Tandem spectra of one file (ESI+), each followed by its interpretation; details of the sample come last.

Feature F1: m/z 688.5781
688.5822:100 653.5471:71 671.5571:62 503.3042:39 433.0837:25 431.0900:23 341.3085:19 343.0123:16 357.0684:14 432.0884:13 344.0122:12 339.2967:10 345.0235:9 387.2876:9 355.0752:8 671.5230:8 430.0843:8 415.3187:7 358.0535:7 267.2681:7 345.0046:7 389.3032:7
Neutral losses: NH3 to 671.5571, H2O + NH3 to 653.5471. No confident formula. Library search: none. tR 8.1 min.

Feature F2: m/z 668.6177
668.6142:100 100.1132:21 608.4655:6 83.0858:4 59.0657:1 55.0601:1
Small ions: 100.1132 C6H14N+, 83.0858 C6H11+. Candidate ion formulas, none certain: C41H82NO5+, score 0.58. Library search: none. tR 7.9 min.

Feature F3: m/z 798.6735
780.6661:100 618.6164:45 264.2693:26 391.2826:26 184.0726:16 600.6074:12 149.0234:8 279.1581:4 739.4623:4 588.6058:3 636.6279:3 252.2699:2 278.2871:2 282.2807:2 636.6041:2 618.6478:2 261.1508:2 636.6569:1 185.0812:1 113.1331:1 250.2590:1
Ion formula C47H92NO8+; adduct and structure open. Class: Sphingolipids. tR 8.0 min.
Peak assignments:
m/z 149.0234 C8H5O3+
m/z 184.0726 C9H12O4+•
m/z 264.2693 C18H34N+
m/z 279.1581 C16H23O4+
m/z 391.2826 C24H39O4+
m/z 600.6074 C41H78NO+ loss of C6H14O7
m/z 618.6164 C41H80NO2+ loss of C6H12O6

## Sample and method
Sample origin: Rattus norvegicus
Sample metadata: method: RP LC-QTOF; material: plasma
Title: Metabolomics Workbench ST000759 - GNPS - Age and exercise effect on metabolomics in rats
